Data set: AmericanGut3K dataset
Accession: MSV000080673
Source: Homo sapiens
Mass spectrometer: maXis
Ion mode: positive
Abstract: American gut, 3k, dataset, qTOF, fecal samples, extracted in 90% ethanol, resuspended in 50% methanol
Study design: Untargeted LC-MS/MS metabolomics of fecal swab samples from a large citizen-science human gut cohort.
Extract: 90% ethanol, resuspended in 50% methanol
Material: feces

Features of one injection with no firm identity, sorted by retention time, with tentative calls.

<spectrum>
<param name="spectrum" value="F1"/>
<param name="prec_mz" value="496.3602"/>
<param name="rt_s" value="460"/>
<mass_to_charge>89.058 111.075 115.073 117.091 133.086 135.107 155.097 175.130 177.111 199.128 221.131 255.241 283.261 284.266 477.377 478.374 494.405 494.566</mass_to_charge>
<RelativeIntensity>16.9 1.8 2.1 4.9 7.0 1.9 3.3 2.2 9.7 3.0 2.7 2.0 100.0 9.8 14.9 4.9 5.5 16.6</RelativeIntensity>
<annotation>"" "" "" "C6H13O2+" "" "" "" "" "" "" "" "" "C18H35O2+" "" "" "" "" ""</annotation>
</spectrum>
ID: Best ion formula, uncertain: C28H50NO6+. A better scan would help confirm this.

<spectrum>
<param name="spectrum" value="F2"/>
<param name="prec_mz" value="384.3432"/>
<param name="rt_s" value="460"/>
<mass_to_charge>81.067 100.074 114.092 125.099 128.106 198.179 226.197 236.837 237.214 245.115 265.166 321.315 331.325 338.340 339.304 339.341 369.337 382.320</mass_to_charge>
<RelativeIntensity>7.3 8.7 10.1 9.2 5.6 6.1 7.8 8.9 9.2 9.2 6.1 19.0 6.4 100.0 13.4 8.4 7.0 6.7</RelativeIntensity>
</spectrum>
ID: Low-mass fragments fit 114.092 C6H12NO+.

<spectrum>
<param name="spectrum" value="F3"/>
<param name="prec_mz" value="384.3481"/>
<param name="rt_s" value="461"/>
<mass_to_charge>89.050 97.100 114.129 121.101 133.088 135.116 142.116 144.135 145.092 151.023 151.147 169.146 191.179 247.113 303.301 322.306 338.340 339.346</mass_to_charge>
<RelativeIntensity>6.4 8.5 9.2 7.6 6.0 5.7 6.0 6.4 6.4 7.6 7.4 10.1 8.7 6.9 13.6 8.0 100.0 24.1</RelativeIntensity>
<annotation>"" "C7H13+" "" "C9H13+" "" "C10H15+" "" "" "" "" "" "" "C14H23+" "" "" "" "C22H44NO+" ""</annotation>
</spectrum>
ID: Likely formula C23H45NO3 ([M+H]+, ion C23H46NO3+). A better scan would help confirm this.

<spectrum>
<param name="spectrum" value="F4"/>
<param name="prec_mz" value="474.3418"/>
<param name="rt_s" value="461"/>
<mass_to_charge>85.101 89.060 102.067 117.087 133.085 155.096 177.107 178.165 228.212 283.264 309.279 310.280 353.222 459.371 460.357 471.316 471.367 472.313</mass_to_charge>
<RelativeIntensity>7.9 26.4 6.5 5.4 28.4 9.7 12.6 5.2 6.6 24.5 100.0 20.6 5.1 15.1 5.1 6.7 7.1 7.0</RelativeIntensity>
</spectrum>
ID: Low-mass fragments fit 89.060 C4H9O2+, 85.101 C6H13+. Commonly read as 89.060 (polyethylene glycol unit), though other structures fit.

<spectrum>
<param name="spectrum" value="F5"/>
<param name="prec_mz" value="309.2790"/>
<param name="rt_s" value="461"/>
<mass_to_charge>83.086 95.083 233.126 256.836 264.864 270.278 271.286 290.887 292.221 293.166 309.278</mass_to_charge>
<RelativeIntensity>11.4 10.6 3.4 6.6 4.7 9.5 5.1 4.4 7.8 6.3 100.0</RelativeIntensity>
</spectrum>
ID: Best ion formula, uncertain: C20H37O2+.

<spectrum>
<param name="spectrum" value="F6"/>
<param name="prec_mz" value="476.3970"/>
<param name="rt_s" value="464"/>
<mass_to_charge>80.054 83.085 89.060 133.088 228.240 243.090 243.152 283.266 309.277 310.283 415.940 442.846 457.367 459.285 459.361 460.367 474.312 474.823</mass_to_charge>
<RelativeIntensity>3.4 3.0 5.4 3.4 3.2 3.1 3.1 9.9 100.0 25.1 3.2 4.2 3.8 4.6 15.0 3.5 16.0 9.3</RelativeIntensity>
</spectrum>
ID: Best ion formula, uncertain: C26H54NO6+. A better scan would help confirm this. Much of the strong signal is not assigned to this ion.

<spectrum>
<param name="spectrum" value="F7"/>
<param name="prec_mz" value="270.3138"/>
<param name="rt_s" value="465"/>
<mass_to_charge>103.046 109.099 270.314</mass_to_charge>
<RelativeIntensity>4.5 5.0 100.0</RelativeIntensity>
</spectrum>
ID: Best ion formula, uncertain: C18H40N+. A better scan would help confirm this.

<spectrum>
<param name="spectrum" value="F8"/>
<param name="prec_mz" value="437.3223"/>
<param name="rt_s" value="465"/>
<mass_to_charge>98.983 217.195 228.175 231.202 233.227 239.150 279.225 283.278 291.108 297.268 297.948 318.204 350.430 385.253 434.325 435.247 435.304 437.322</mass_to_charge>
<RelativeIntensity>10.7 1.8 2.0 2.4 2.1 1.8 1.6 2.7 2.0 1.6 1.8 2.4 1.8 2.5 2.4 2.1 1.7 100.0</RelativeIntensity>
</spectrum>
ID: Best ion formula, uncertain: C24H46NaO5+. Another ion of the same compound would help confirm this.

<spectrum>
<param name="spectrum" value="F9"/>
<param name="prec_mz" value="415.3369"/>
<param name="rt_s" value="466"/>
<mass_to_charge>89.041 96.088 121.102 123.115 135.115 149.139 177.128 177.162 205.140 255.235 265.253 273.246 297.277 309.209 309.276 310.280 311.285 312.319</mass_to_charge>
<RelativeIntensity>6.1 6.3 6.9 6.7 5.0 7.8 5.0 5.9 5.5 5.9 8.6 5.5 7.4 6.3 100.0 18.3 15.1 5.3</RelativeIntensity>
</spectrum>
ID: Low-mass fragments fit 149.139 C5H17N4O+, 121.102 C9H13+.

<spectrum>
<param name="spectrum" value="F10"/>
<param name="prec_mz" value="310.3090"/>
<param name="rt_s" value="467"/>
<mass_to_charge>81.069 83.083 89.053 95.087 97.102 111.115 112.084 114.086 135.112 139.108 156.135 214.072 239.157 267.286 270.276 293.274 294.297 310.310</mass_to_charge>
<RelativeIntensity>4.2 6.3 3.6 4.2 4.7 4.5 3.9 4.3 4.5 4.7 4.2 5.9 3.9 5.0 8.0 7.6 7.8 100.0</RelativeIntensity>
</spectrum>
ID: Ion formula C20H40NO+; adduct and structure open. A better scan would help confirm this.

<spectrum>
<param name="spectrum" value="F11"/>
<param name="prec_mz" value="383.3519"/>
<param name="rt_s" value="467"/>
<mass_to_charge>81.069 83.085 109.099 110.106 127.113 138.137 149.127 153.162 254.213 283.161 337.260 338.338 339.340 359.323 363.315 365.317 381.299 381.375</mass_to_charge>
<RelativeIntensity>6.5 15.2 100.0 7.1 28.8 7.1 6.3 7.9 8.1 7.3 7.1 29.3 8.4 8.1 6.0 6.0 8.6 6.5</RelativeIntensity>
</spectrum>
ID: Ion formula C24H47O3+; adduct and structure open. A better scan would help confirm this. Much of the strong signal is not assigned to this ion.

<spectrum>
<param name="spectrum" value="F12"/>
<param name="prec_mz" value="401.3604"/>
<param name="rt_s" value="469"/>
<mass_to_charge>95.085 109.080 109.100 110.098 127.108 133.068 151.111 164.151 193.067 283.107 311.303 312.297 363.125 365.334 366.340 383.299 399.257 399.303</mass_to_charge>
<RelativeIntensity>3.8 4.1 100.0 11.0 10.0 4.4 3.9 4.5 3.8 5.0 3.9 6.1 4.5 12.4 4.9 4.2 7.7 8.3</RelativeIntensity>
<annotation>"" "" "C8H13+" "" "" "" "" "" "" "" "" "" "" "" "" "" "" ""</annotation>
</spectrum>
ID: Best ion formula, uncertain: C24H49O4+. A better scan would help confirm this.

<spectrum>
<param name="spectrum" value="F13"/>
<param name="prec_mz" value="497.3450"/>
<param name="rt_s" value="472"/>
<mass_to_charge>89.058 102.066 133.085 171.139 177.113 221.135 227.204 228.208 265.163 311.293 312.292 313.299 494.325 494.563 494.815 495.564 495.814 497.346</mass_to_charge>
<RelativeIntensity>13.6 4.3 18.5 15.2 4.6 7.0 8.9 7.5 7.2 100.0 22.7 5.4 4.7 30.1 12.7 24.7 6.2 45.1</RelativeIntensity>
<annotation>"" "" "" "" "" "" "" "" "C12H25O6+" "C20H39O2+" "" "" "" "" "" "" "" "C28H49O7+ (precursor)"</annotation>
</spectrum>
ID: Best ion formula, uncertain: C28H49O7+. A better scan would help confirm this.

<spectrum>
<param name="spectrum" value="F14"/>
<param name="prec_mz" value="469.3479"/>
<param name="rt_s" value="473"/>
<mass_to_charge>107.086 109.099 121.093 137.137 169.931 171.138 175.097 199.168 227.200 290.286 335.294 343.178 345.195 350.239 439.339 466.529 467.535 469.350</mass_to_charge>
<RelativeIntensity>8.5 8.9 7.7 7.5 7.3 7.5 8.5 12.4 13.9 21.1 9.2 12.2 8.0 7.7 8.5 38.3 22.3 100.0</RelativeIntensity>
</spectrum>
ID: Low-mass fragments fit 171.138 C10H19O2+, 107.086 C8H11+.

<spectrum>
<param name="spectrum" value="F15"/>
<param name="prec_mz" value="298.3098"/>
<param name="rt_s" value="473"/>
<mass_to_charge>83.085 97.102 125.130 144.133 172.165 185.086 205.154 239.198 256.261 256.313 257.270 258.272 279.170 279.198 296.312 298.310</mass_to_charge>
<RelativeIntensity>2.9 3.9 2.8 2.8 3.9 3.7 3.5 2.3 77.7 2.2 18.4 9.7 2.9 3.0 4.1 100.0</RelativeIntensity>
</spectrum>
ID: Ion formula C19H40NO+; adduct and structure open. A better scan would help confirm this.
